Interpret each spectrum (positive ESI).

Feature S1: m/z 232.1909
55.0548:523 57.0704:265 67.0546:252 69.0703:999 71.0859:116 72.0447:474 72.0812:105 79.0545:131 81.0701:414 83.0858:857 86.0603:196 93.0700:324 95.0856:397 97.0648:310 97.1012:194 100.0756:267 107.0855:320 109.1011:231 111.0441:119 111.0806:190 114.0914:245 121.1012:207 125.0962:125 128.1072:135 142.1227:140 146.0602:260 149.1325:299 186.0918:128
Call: C12H26NO3+; most likely C12H25NO3 as [M+H]+. No structure assigned. Estimated probability 0.80. Elutes at 362 s.
Peak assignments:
m/z 149.1325 C11H17+ (loss of CH9NO3)
m/z 142.1227 C8H16NO+ (loss of C4H10O2)
m/z 128.1072 C7H14NO+
m/z 125.0962 C8H13O+
m/z 121.1012 C9H13+
m/z 114.0914 C6H12NO+
m/z 111.0806 C7H11O+
m/z 111.0441 C6H7O2+
m/z 109.1011 C8H13+
m/z 107.0855 C8H11+
m/z 100.0756 C5H10NO+
m/z 97.1012 C7H13+
m/z 97.0648 C6H9O+
m/z 95.0856 C7H11+
m/z 93.0700 C7H9+
m/z 86.0603 C4H8NO+
m/z 83.0858 C6H11+
m/z 81.0701 C6H9+
m/z 79.0545 C6H7+
m/z 72.0812 C4H10N+
m/z 72.0447 C3H6NO+
m/z 71.0859 C5H11+
m/z 69.0703 C5H9+
m/z 67.0546 C5H7+
m/z 57.0704 C4H9+
m/z 55.0548 C4H7+

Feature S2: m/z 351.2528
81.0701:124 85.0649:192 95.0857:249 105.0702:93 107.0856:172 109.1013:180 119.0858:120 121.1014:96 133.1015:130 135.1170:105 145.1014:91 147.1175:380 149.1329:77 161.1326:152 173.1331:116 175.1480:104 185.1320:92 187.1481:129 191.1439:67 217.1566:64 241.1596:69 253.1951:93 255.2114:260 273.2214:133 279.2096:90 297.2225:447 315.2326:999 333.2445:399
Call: C21H35O4+; most likely C21H34O4 as [M+H]+. No structure assigned. Estimated probability 0.88. Elutes at 430 s.
Peak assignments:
m/z 315.2326 C21H31O2+ (loss of 2 H2O)
m/z 297.2225 C21H29O+ (loss of 3 H2O)
m/z 273.2214 C19H29O+ (loss of C2H6O3)
m/z 255.2114 C19H27+ (loss of C2H8O4)
m/z 253.1951 C19H25+ (loss of C2H10O4)
m/z 191.1439 C13H19O+
m/z 187.1481 C14H19+
m/z 185.1320 C14H17+
m/z 175.1480 C13H19+
m/z 173.1331 C13H17+
m/z 161.1326 C12H17+
m/z 149.1329 C11H17+
m/z 147.1175 C11H15+
m/z 145.1014 C11H13+
m/z 135.1170 C10H15+
m/z 133.1015 C10H13+
m/z 121.1014 C9H13+
m/z 119.0858 C9H11+
m/z 109.1013 C8H13+
m/z 107.0856 C8H11+
m/z 105.0702 C8H9+
m/z 95.0857 C7H11+
m/z 85.0649 C5H9O+
m/z 81.0701 C6H9+

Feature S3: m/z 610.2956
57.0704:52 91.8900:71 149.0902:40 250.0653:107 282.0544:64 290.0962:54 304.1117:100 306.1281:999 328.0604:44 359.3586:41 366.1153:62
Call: Ranked ion formulas (unconfirmed): C33H44N3O6S+ (score 0.31, explains 71%). Elutes at 509 s.

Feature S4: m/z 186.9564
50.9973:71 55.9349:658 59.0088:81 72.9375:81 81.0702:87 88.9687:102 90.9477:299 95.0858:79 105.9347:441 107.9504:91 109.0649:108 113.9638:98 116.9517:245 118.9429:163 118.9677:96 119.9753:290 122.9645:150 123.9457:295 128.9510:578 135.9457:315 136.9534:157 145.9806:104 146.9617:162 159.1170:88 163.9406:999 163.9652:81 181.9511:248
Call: Reads as inorganic or metal-containing ion. Estimated probability 0.80. Elutes at 541 s.

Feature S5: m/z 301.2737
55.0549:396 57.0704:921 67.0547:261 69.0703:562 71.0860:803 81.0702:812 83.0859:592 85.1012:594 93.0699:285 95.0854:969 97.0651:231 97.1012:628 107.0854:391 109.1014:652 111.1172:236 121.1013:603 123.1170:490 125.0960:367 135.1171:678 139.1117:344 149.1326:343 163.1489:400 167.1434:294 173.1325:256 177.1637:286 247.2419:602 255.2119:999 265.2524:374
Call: C18H37O3+; most likely C18H36O3 as [M+H]+. No structure assigned. Likely class: Fatty Acyls. Estimated probability 0.98. Elutes at 569 s.
Peak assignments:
m/z 265.2524 C18H33O+ (loss of 2 H2O)
m/z 247.2419 C18H31+ (loss of 3 H2O)
m/z 163.1489 C12H19+
m/z 149.1326 C11H17+
m/z 139.1117 C9H15O+
m/z 135.1171 C10H15+
m/z 125.0960 C8H13O+
m/z 123.1170 C9H15+
m/z 121.1013 C9H13+
m/z 111.1172 C8H15+
m/z 109.1014 C8H13+
m/z 107.0854 C8H11+
m/z 97.1012 C7H13+
m/z 97.0651 C6H9O+
m/z 95.0854 C7H11+
m/z 93.0699 C7H9+
m/z 85.1012 C6H13+
m/z 83.0859 C6H11+
m/z 81.0702 C6H9+
m/z 71.0860 C5H11+
m/z 69.0703 C5H9+
m/z 67.0547 C5H7+
m/z 57.0704 C4H9+
m/z 55.0549 C4H7+

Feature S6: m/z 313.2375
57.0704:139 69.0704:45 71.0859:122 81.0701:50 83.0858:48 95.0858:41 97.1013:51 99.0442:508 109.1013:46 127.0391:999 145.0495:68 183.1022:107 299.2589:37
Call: C18H33O4+; most likely C18H32O4 as [M+H]+. No structure assigned. Estimated probability 0.87. Elutes at 612 s.
Peak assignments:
m/z 183.1022 C10H15O3+
m/z 145.0495 C6H9O4+
m/z 127.0391 C6H7O3+
m/z 109.1013 C8H13+
m/z 99.0442 C5H7O2+
m/z 97.1013 C7H13+
m/z 95.0858 C7H11+
m/z 83.0858 C6H11+
m/z 81.0701 C6H9+
m/z 71.0859 C5H11+
m/z 69.0704 C5H9+
m/z 57.0704 C4H9+

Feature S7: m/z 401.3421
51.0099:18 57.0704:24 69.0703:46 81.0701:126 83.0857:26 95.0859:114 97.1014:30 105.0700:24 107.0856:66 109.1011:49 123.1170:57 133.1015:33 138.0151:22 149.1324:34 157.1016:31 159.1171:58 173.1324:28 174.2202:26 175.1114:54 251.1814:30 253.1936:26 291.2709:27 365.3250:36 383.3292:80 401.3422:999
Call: Likely 7-Oxocholesterol, CC(C)CCCC(C)C1CCC2C3C(=O)C=C4CC(O)CCC4(C)C3CCC12C or a close isomer (C27H44O2, [M+H]+). Likely class: Steroids and steroid derivatives. Estimated probability 0.75. Elutes at 634 s.
Peak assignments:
m/z 401.3422 C27H45O2+ precursor
m/z 175.1114 C12H15O+
m/z 173.1324 C13H17+
m/z 159.1171 C12H15+
m/z 157.1016 C12H13+
m/z 149.1324 C11H17+
m/z 133.1015 C10H13+
m/z 123.1170 C9H15+
m/z 109.1011 C8H13+
m/z 107.0856 C8H11+
m/z 105.0700 C8H9+
m/z 97.1014 C7H13+
m/z 95.0859 C7H11+
m/z 83.0857 C6H11+
m/z 81.0701 C6H9+
m/z 69.0703 C5H9+
m/z 57.0704 C4H9+
Chance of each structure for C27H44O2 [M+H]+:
0.44 7-Oxocholesterol, CC(C)CCCC(C)C1CCC2C3C(=O)C=C4CC(O)CCC4(C)C3CCC12C
0.06 CC(C)CCCC(C)C1CCC2C3C(=O)C4OC45CCCCC5(C)C3CCC12C
0.04 7-Dehydrocholesterol 5,6-oxide, CC(C)CCCC(C)C1CCC2C3=CC4OC45CC(O)CCC5(C)C3CCC21C
0.46 none of these

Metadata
Sample origin: Mus musculus
Instrument: Q Exactive
Study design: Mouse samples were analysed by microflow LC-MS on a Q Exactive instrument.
Preparation in this study: Microflow LC on a Q Exactive.
This injection: method: microflow LC, Q Exactive
Study: 07192021 samples QE data
